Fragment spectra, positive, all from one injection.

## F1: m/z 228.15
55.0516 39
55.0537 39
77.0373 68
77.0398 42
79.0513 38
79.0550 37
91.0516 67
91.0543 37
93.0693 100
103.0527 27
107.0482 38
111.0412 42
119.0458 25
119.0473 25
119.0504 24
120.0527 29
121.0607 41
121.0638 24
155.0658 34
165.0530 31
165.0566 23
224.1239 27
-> Reads as inorganic or metal-containing ion. This scan alone may not settle the call. Confidence 0.78. Eluted at 1.4 min.

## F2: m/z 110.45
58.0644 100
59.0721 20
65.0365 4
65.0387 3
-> Reads as inorganic or metal-containing ion. This scan alone may not settle the call. Confidence 0.78. Eluted at 1.4 min.

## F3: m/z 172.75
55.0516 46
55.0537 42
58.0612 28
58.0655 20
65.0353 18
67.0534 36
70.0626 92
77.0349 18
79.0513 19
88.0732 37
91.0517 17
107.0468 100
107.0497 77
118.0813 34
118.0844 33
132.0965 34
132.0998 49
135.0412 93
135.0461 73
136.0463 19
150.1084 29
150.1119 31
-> Reads as inorganic or metal-containing ion. This scan alone may not settle the call. Confidence 0.78. Eluted at 1.4 min.

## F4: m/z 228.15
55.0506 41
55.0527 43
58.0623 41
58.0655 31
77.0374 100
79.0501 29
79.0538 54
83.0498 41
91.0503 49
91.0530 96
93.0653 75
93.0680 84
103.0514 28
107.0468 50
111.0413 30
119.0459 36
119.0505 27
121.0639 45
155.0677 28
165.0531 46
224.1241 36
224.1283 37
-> Reads as inorganic or metal-containing ion. This scan alone may not settle the call. Confidence 0.78. Eluted at 1.4 min.

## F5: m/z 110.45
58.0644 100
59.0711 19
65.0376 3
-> Reads as inorganic or metal-containing ion. This scan alone may not settle the call. Confidence 0.78. Eluted at 1.4 min.

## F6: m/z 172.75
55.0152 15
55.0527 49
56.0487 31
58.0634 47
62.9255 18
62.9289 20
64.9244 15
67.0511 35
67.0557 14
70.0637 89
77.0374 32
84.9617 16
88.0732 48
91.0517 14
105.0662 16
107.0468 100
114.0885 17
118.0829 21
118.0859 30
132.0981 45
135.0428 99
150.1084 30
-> Reads as inorganic or metal-containing ion. This scan alone may not settle the call. Confidence 0.78. Eluted at 1.4 min.

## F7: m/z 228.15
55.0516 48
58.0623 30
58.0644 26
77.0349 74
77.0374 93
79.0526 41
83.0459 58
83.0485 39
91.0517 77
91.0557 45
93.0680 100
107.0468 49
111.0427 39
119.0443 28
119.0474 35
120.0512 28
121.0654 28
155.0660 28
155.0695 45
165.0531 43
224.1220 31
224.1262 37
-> Reads as inorganic or metal-containing ion. This scan alone may not settle the call. Confidence 0.78. Eluted at 1.4 min.

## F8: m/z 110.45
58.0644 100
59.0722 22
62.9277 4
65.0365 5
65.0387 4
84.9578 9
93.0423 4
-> Reads as inorganic or metal-containing ion. This scan alone may not settle the call. Confidence 0.78. Eluted at 1.4 min.

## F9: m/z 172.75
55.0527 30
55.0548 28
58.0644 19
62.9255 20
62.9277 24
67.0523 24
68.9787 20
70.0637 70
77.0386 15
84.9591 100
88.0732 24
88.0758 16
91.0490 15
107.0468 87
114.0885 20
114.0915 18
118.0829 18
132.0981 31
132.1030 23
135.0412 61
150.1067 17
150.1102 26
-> Reads as inorganic or metal-containing ion. This scan alone may not settle the call. Confidence 0.78. Eluted at 1.4 min.

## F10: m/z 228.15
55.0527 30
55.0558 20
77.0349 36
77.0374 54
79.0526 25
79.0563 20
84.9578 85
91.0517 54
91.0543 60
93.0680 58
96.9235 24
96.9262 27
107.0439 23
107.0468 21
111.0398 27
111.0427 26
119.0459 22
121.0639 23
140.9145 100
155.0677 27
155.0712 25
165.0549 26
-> Reads as inorganic or metal-containing ion. This scan alone may not settle the call. Confidence 0.78. Eluted at 1.4 min.

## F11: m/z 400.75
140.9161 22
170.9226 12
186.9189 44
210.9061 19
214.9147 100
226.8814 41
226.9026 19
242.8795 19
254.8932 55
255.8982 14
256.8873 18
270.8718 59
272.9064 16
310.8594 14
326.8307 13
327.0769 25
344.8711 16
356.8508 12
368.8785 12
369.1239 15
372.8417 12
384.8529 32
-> Reads as inorganic or metal-containing ion. Confidence 0.65. Eluted at 1.4 min.

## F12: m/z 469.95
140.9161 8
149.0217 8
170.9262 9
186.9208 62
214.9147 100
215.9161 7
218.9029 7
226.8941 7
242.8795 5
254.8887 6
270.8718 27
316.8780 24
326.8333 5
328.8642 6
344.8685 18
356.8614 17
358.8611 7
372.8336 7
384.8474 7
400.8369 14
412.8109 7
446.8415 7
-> Reads as inorganic or metal-containing ion. This scan alone may not settle the call. Confidence 0.78. Eluted at 1.4 min.

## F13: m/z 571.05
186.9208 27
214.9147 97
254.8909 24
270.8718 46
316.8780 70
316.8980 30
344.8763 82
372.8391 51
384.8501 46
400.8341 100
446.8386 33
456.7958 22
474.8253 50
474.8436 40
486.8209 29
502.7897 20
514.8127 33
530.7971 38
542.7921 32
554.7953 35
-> Reads as inorganic or metal-containing ion. This scan alone may not settle the call. Confidence 0.78. Eluted at 1.4 min.

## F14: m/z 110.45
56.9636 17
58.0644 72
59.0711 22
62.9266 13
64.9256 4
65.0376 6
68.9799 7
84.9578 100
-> Reads as inorganic or metal-containing ion. This scan alone may not settle the call. Confidence 0.78. Eluted at 1.4 min.

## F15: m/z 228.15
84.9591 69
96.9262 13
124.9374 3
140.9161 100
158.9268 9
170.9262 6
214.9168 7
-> Reads as inorganic or metal-containing ion. Confidence 0.80. Eluted at 1.4 min.

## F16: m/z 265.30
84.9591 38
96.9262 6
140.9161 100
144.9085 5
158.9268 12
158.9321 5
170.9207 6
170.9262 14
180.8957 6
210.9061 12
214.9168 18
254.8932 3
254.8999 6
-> Reads as inorganic or metal-containing ion. Confidence 0.80. Eluted at 1.4 min.

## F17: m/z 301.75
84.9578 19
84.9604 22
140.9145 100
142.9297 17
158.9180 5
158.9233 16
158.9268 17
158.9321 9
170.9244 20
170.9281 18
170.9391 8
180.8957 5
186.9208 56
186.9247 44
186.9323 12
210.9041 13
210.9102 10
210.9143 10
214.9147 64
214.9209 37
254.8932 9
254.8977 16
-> Reads as inorganic or metal-containing ion. Confidence 0.80. Eluted at 1.4 min.

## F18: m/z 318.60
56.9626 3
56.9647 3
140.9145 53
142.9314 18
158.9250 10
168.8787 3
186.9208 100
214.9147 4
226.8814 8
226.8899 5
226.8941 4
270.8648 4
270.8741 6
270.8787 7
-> Reads as inorganic or metal-containing ion. Confidence 0.80. Eluted at 1.4 min.

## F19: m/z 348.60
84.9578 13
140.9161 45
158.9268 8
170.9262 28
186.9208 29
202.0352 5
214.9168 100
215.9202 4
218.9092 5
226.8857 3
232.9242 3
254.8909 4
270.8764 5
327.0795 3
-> Reads as inorganic or metal-containing ion. Confidence 0.80. Eluted at 1.4 min.

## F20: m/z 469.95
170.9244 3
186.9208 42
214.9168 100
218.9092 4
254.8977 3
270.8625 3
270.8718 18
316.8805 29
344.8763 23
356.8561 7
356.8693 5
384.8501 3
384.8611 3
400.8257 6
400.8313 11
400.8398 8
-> Reads as inorganic or metal-containing ion. Confidence 0.80. Eluted at 1.4 min.

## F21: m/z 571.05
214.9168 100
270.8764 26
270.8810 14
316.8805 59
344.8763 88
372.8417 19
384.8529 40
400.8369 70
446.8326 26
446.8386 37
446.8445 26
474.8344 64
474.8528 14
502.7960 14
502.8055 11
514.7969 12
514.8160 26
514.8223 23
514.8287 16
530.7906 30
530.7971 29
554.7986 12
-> Reads as inorganic or metal-containing ion. Confidence 0.80. Eluted at 1.4 min.

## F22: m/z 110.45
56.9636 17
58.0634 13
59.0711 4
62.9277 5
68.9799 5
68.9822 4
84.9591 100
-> Reads as inorganic or metal-containing ion. Confidence 0.80. Eluted at 1.4 min.

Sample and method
Organism listed for the study: Water
Study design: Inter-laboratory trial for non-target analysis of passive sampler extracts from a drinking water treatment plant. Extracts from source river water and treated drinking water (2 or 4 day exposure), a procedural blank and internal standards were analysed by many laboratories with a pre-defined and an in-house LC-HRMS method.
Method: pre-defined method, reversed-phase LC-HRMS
Material: drinking water passive sampler extract
Keywords: Network
Accession: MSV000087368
